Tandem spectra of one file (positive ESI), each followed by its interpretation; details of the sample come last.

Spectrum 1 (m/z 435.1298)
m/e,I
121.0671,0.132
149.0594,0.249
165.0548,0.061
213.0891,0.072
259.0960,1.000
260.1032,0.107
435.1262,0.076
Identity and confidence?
Likely formula C21H22O10 ([M+H]+, ion C21H23O10+). A better scan would help confirm this. Estimated probability 0.92. tR 289 s.
Peaks: 435.1262 precursor; 260.1032 C15H16O4+•; 259.0960 C15H15O4+; 165.0548 C9H9O3+; 149.0594 C9H9O2+
Ranked candidates for C21H22O10 [M+H]+: CC(C(=O)c1ccc(OC2OC(C(=O)O)C(O)C(O)C2O)cc1O)c1ccc(O)cc1 0.20; O=C(CCc1ccccc1O)c1cc(OC2OC(C(=O)O)C(O)C(O)C2O)ccc1O 0.05; O=C(CCc1ccccc1O)c1cc(O)ccc1OC1OC(C(=O)O)C(O)C(O)C1O 0.03; not listed 0.72

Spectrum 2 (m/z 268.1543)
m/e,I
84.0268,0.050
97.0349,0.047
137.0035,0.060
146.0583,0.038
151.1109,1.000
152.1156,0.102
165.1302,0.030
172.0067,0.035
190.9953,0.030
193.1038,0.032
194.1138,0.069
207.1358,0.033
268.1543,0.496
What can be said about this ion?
Ranked ion formulas (unconfirmed): C14H22NO4+ (score 0.23, explains 35%). tR 364 s.

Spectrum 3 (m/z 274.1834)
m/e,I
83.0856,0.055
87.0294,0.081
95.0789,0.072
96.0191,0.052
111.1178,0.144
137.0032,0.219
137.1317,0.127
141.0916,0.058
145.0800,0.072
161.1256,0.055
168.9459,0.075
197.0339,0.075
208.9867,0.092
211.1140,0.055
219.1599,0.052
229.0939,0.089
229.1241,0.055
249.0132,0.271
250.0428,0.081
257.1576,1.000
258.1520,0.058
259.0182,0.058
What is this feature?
Best ion formula, uncertain: C14H28NO2S+. Estimated probability 0.52. tR 353 s.
Peaks: 258.1520 C13H24NO2S+ loss of CH4; 257.1576 C14H25O2S+ loss of NH3; 211.1140 C12H19OS+ loss of C2H9NO; 141.0916 C8H13O2+; 137.1317 C10H17+; 111.1178 C8H15+; 83.0856 C6H11+

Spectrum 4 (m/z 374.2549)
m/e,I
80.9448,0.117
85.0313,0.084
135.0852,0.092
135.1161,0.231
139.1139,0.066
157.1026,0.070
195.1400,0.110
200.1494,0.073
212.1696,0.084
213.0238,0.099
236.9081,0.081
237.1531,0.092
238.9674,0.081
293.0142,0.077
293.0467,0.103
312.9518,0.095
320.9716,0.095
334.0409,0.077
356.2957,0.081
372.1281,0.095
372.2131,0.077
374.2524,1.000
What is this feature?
Best ion formula, uncertain: C19H36NO6+. The call may need more than this one scan. tR 287 s.

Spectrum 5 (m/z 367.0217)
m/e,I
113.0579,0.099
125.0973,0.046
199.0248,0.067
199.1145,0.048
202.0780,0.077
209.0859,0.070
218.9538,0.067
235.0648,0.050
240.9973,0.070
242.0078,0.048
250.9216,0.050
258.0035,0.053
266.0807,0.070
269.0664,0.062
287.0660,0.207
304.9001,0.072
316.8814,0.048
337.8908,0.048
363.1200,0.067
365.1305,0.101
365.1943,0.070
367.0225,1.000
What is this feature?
Neutral losses: SO3 to 287.0660. tR 277 s.

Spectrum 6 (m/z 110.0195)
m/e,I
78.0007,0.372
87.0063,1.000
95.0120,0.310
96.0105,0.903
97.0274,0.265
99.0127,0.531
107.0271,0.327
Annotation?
Reads as magnesium adduct ion (MgC2H7O2Na+). Estimated probability 0.81. tR 325 s.

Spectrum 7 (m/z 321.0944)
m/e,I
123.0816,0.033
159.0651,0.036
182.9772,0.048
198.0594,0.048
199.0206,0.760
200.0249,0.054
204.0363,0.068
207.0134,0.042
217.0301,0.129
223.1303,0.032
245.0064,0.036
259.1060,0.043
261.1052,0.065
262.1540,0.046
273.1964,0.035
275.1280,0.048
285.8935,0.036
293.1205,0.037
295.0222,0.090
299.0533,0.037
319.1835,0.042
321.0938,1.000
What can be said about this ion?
Likely formula C14H18O7 ([M+Na]+, ion C14H18NaO7+). Likely class: Organooxygen compounds. Estimated probability 0.77. tR 258 s.
Peaks: 321.0938 precursor; 199.0206 C6H8NaO6+; 159.0651 C7H11O4+; 123.0816 C8H11O+

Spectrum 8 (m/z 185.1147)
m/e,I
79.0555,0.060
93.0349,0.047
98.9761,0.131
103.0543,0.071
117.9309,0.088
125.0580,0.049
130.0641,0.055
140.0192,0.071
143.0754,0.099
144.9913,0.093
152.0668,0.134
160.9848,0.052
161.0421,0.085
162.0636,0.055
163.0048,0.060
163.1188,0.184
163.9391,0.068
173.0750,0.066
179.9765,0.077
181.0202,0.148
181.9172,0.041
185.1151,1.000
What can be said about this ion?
Unassigned. tR 248 s.

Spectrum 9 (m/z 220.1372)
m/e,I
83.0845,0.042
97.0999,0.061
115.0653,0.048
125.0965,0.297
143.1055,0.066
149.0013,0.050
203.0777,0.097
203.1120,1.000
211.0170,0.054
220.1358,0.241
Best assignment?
Best ion formula, uncertain: C10H22NO2S+. Another ion of the same compound would help confirm this. Estimated probability 0.75. tR 262 s.
Peaks: 220.1358 precursor; 203.1120 C10H19O2S+ loss of NH3; 125.0965 C8H13O+ loss of C2H9NOS; 83.0845 C6H11+

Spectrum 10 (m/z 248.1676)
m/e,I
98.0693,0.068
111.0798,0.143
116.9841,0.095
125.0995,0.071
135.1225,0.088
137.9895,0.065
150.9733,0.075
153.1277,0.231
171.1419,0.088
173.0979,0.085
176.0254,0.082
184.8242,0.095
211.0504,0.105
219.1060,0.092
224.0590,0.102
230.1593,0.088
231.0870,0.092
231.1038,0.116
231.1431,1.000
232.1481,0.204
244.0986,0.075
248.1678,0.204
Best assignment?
Best ion formula, uncertain: C12H26NO2S+. A better scan would help confirm this. Estimated probability 0.79. tR 327 s.
Peaks: 248.1678 precursor; 231.1431 C12H23O2S+ loss of NH3; 230.1593 C12H24NOS+ loss of H2O; 153.1277 C10H17O+ loss of C2H9NOS; 111.0798 C7H11O+

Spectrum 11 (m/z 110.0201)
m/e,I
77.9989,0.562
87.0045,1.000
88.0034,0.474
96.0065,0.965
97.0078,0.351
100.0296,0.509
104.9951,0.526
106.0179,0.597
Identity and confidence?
Reads as magnesium adduct ion (MgC2H7O2Na+). A better scan would help confirm this. Estimated probability 0.76. tR 392 s.

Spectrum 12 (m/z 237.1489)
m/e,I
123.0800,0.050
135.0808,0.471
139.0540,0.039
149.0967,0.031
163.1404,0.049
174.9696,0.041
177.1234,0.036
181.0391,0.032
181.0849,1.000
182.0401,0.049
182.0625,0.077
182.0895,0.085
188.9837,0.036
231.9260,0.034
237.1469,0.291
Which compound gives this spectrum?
Best ion formula, uncertain: C14H21O3+. A better scan would help confirm this. Estimated probability 0.79. tR 315 s.
Peaks: 237.1469 precursor; 181.0849 C10H13O3+ loss of C4H8; 135.0808 C9H11O+; 123.0800 C8H11O+

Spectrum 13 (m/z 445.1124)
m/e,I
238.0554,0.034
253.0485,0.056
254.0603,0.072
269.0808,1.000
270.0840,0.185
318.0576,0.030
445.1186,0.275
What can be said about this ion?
Neutral losses: C6H8O6 to 269.0808. Ranked ion formulas (unconfirmed): C14H25N2O12S+ (score 0.11, explains 86%). tR 283 s.

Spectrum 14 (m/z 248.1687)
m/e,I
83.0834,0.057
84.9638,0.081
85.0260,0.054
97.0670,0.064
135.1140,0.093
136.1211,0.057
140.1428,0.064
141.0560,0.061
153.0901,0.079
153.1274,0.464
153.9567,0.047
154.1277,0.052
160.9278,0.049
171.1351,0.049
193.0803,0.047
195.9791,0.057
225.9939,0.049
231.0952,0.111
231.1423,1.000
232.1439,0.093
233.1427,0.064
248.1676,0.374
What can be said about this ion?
Best ion formula, uncertain: C12H26NO2S+. Another ion of the same compound would help confirm this. Estimated probability 0.65. tR 324 s.
Peaks: 248.1676 precursor; 231.1423 C12H23O2S+ loss of NH3; 153.1274 C10H17O+ loss of C2H9NOS

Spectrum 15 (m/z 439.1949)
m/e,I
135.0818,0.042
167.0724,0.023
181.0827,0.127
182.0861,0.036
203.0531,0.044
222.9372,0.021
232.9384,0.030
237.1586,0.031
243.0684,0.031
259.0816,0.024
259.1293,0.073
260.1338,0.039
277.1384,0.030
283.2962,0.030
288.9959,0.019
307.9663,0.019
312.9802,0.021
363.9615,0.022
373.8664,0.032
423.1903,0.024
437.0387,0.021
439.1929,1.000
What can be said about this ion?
Best ion formula, uncertain: C20H32NaO9+. tR 315 s.

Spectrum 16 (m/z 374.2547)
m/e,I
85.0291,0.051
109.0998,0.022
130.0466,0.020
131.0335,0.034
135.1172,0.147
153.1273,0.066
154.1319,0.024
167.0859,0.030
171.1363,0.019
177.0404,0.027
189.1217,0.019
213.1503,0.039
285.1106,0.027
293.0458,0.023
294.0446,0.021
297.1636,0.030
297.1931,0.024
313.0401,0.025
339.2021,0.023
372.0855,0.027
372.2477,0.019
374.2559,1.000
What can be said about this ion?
Ranked ion formulas (unconfirmed): C19H36NO6+ (score 0.42, explains 53%). tR 285 s.

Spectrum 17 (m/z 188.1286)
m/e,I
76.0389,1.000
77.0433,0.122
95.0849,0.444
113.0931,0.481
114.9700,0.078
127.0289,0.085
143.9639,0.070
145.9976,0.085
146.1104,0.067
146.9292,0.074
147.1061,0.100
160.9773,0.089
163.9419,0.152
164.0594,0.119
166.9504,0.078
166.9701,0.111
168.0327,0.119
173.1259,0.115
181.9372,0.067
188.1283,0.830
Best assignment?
Best ion formula, uncertain: C9H18NO3+. The call may need more than this one scan. Estimated probability 0.63. tR 261 s.
Peaks: 188.1283 precursor; 95.0849 C7H11+ loss of C2H7NO3; 76.0389 C2H6NO2+

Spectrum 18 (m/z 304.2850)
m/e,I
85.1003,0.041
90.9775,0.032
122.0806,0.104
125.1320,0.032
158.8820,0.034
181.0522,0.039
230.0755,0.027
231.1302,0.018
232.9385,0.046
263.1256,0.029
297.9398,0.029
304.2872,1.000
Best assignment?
Best ion formula, uncertain: C17H38NO3+. tR 412 s.

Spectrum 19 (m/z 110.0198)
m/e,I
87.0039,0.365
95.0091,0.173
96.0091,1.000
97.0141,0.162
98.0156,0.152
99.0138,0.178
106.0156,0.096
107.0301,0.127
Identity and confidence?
Reads as magnesium adduct ion (MgC2H7O2Na+). A better scan would help confirm this. Estimated probability 0.79. tR 402 s.

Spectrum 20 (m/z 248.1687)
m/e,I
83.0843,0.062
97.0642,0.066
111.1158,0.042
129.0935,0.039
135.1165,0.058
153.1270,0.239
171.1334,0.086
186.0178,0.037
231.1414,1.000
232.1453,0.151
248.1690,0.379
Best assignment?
Best ion formula, uncertain: C12H26NO2S+. Another ion of the same compound would help confirm this. Estimated probability 0.70. tR 325 s.
Peaks: 248.1690 precursor; 231.1414 C12H23O2S+ loss of NH3; 153.1270 C10H17O+ loss of C2H9NOS; 135.1165 C10H15+; 111.1158 C8H15+; 97.0642 C6H9O+

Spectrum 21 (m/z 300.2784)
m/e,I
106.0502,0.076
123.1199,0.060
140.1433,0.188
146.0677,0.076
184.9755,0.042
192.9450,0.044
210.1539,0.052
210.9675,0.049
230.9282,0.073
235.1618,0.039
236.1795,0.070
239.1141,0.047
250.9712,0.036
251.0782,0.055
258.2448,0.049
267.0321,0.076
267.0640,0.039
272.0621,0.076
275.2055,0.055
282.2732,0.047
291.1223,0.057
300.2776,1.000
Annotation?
No annotation. tR 302 s.

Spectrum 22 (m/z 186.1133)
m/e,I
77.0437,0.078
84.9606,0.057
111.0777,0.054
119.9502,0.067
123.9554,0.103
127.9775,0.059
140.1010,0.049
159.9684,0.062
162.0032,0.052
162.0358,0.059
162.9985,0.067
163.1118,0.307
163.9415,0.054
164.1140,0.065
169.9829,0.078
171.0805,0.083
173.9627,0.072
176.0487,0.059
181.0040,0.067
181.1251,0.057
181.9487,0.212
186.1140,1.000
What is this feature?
Best ion formula, uncertain: C9H16NO3+. A better scan would help confirm this. tR 245 s.

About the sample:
Sample origin: Mus musculus
MS platform: maXis
Preparation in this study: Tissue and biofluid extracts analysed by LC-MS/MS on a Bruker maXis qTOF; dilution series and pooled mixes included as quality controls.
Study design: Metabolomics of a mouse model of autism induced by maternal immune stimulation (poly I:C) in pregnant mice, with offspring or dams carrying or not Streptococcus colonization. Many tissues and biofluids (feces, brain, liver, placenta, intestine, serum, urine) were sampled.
Run details: material: urine; treatment: poly I:C, Streptococcus
Study: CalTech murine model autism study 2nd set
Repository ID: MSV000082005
